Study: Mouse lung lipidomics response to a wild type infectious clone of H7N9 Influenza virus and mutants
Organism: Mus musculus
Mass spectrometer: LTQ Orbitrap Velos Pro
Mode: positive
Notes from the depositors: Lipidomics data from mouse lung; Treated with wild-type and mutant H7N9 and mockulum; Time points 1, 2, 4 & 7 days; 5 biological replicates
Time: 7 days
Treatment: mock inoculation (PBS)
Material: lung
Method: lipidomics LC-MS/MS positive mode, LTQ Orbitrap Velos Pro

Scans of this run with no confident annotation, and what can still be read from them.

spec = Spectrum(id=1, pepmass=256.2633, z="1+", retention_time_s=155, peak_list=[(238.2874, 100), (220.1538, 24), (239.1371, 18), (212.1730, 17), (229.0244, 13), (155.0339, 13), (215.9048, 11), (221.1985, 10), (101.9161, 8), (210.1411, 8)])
Best ion formula, uncertain: C16H34NO+. Some main peaks are unassigned, so the spectrum may be mixed.

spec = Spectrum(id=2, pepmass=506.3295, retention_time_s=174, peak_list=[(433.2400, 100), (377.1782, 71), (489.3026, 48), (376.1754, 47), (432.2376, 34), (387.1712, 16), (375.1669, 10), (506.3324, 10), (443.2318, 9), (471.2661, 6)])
Candidate ion formulas, none certain: C29H48NO4S+, score 0.36. Neutral losses: NH3 to 489.3026.

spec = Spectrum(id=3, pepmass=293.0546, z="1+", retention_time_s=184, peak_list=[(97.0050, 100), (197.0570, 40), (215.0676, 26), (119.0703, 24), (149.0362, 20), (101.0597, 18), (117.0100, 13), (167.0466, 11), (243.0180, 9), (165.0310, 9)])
Candidate ion formulas, none certain: C7H19O8P2+, score 0.23; C12H15NaO5P+, score 0.09. By mass alone: 119.0703 C5H11O3+, 101.0597 C5H9O2+.

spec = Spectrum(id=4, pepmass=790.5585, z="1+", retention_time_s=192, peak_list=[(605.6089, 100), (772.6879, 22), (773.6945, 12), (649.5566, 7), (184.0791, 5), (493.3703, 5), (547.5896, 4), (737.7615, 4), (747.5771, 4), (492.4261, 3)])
Best ion formula, uncertain: C42H81NO10P+.

spec = Spectrum(id=5, pepmass=224.1754, z="1+", retention_time_s=233, peak_list=[(224.1755, 100, "C12H22N3O+ precursor"), (207.1489, 30, "C12H19N2O+ (loss of NH3)"), (165.0545, 10), (121.0648, 4, "C8H9O+ (loss of C4H13N3)"), (93.0700, 2, "C7H9+ (loss of C5H13N3O)"), (206.1162, 1), (164.0706, 1)])
Ion C12H22N3O+, likely [M+H]+ of C12H21N3O; structure open.

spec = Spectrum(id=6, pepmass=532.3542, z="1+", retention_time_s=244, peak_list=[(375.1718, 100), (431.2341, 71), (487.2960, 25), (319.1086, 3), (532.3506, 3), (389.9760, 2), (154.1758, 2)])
Candidate ion formulas, none certain: C31H51NO4P+, score 0.76. The first would be C31H50NO4P as [M+H]+. Assuming C31H51NO4P+: peaks explained: 487.2960 C29H44O4P+, 431.2341 C25H36O4P+, 375.1718 C21H28O4P+. Neutral losses: C2H7N to 487.2960.

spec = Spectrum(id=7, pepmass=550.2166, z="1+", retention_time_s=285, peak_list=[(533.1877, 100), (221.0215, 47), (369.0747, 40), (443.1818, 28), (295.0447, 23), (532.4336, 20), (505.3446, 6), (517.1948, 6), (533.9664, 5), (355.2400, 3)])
Likely siloxane background ion. A better scan would help confirm this.

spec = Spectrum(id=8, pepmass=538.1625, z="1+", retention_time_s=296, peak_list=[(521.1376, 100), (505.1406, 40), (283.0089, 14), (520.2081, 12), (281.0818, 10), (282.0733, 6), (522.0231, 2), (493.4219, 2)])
Candidate ion formulas, none certain: C27H28N3O7S+, score 0.46; C21H27F3N3O10+, score 0.15. Neutral losses: NH3 to 521.1376.

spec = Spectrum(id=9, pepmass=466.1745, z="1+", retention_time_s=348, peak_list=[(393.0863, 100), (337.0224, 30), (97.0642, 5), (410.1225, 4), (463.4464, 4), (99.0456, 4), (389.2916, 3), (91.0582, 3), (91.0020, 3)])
Unassigned.

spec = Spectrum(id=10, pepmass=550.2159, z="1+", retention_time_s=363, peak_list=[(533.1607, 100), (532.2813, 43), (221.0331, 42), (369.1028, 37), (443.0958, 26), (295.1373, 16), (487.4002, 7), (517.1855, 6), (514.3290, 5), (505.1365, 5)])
Likely siloxane background ion. A better scan would help confirm this.

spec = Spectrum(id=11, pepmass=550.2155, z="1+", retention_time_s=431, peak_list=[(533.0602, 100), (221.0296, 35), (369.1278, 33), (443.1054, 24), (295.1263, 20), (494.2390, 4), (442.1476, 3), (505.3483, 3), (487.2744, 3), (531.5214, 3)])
Likely siloxane background ion. A better scan would help confirm this.

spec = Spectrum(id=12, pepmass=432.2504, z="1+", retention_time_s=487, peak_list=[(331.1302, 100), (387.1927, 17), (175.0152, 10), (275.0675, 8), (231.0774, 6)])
Candidate ion formulas, none certain: C21H39NO6P+, score 0.47. Neutral losses: C2H7N to 387.1927.

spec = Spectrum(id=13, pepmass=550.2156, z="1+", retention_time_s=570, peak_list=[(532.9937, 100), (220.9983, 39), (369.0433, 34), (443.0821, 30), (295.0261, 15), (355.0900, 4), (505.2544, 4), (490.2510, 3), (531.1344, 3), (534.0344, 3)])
Likely siloxane background ion. A better scan would help confirm this.

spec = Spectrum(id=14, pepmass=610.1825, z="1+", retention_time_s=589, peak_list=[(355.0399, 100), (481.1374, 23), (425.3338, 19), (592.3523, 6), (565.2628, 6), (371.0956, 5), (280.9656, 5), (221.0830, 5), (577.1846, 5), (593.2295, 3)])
Likely siloxane background ion. A better scan would help confirm this.

spec = Spectrum(id=15, pepmass=279.2318, retention_time_s=652, peak_list=[(279.2313, 100, "C18H31O2+ precursor"), (149.0231, 27), (95.0856, 25, "C7H11+ (loss of C11H20O2)"), (109.1012, 17, "C8H13+ (loss of C10H18O2)"), (123.1167, 17, "C9H15+ (loss of C9H16O2)"), (137.1324, 14, "C10H17+ (loss of C8H14O2)"), (261.2208, 12, "C18H29O+ (loss of H2O)"), (173.1324, 8), (195.1374, 6, "C12H19O2+ (loss of C6H12)"), (151.1480, 6, "C11H19+ (loss of C7H12O2)")])
The ion is C18H31O2+.

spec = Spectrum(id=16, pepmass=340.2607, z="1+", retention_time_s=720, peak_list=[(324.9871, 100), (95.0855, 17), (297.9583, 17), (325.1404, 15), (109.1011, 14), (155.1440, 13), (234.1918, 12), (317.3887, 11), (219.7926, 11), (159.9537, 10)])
By mass alone: 109.1011 C8H13+, 95.0855 C7H11+.

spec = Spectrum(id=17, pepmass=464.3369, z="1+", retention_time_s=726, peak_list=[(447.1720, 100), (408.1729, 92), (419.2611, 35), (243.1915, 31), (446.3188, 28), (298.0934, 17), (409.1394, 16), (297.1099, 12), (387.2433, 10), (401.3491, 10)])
Best ion formula, uncertain: C27H46NO5+. Some main peaks are unassigned, so the spectrum may be mixed.

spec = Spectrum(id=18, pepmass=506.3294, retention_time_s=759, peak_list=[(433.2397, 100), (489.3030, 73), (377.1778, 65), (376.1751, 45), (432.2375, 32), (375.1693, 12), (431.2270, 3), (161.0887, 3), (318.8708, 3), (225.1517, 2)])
Candidate ion formulas, none certain: C29H48NO4S+, score 0.31. Neutral losses: NH3 to 489.3030.

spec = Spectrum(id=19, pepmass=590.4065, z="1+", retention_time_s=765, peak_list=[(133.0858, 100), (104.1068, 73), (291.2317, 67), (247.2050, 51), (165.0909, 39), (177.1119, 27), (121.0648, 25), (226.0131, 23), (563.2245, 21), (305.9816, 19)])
Candidate ion formulas, none certain: C31H60NO7S+, score 0.25. By mass alone: 133.0858 C6H13O3+, 121.0648 C8H9O+, 104.1068 C5H14NO+.

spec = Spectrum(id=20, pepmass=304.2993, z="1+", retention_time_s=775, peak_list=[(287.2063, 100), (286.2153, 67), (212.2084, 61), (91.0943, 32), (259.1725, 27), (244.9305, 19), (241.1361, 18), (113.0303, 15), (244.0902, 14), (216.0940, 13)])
Best ion formula, uncertain: C21H38N+.

spec = Spectrum(id=21, pepmass=449.1846, z="1+", retention_time_s=866, peak_list=[(117.0100, 100), (243.0180, 77, "C6H13O6P2+"), (147.0205, 50, "C5H8O3P+"), (165.0310, 29, "C5H10O4P+"), (213.0074, 16, "C5H11O5P2+"), (417.1589, 15, "C19H31O6P2+ (loss of CH4O)"), (361.0963, 13, "C15H23O6P2+ (loss of C5H12O)"), (179.0465, 13, "C6H12O4P+"), (149.0361, 12, "C5H10O3P+"), (97.0050, 8, "CH6O3P+")])
Best ion formula, uncertain: C20H35O7P2+.

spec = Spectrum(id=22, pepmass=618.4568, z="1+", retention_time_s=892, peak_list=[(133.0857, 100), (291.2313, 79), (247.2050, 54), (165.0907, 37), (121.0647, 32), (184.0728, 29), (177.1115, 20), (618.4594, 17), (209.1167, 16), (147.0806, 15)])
Candidate ion formulas, none certain: C33H64NO9+, score 0.72. Assuming C33H64NO9+: main product ions: 291.2313 C19H31O2+, 247.2050 C17H27O+, 209.1167 C12H17O3+, 165.0907 C10H13O2+, 147.0806 C10H11O+, 121.0647 C8H9O+.

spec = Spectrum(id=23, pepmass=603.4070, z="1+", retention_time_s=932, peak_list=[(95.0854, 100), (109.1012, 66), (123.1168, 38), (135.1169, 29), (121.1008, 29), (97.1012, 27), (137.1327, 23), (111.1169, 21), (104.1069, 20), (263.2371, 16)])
By mass alone: 137.1327 C10H17+, 135.1169 C10H15+, 123.1168 C9H15+, 121.1008 C9H13+, 111.1169 C8H15+, 109.1012 C8H13+, 104.1069 C5H14NO+, 97.1012 C7H13+, 95.0854 C7H11+.

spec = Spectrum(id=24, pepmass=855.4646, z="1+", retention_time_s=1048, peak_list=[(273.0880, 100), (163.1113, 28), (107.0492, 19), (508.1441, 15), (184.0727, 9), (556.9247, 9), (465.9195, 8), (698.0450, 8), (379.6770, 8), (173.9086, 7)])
By mass alone: 107.0492 C7H7O+.

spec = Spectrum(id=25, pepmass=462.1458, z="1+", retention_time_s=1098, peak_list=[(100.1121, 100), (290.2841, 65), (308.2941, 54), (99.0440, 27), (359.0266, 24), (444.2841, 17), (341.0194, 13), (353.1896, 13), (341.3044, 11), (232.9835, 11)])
By mass alone: 100.1121 C6H14N+, 99.0440 C5H7O2+.

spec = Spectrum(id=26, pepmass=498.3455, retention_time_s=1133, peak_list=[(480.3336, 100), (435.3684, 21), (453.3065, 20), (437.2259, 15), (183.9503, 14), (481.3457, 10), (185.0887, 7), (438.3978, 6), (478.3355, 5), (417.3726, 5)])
Best ion formula, uncertain: C24H51NO7P+. The selected precursor is its M+2 isotope peak.

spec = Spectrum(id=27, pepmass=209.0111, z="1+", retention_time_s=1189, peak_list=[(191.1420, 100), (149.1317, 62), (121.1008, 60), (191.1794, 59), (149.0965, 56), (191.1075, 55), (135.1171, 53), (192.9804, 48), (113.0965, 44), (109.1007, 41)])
No confident match or formula.

spec = Spectrum(id=28, pepmass=479.1947, retention_time_s=1205, peak_list=[(117.0100, 100), (127.0154, 94, "C2H8O4P+"), (273.0284, 91, "C7H15O7P2+"), (147.0204, 61, "C5H8O3P+"), (179.0465, 45, "C6H12O4P+"), (243.0182, 31, "C6H13O6P2+"), (209.0571, 27, "C7H14O5P+"), (479.1947, 21, "C21H37O8P2+ precursor"), (211.0515, 17, "C10H12O3P+"), (353.1871, 16, "C19H30O4P+ (loss of C2H7O4P)")])
Ion C21H37O8P2+, likely [M+H]+ of C21H36O8P2; structure open.
Structure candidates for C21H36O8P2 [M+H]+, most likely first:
  COP(=O)(OC)OCC1(CO)COP(Oc2ccc(C(C)(C)C)cc2C(C)(C)C)OC1 (in silico) 0.13
  other 0.87

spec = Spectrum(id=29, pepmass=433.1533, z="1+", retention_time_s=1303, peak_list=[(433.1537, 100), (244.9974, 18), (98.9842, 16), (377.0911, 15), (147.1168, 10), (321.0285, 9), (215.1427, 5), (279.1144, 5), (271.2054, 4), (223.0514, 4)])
Candidate ion formulas, none certain: C24H27NaO4P+, score 0.10. Neutral losses: C4H8 to 377.0911. By mass alone: 147.1168 C11H15+.

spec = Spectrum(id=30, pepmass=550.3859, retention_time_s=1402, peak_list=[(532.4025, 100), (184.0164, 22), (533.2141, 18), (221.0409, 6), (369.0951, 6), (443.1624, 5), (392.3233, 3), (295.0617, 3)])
The ion is C28H57NO7P+. A better scan would help confirm this. Some main peaks are unassigned, so the spectrum may be mixed.
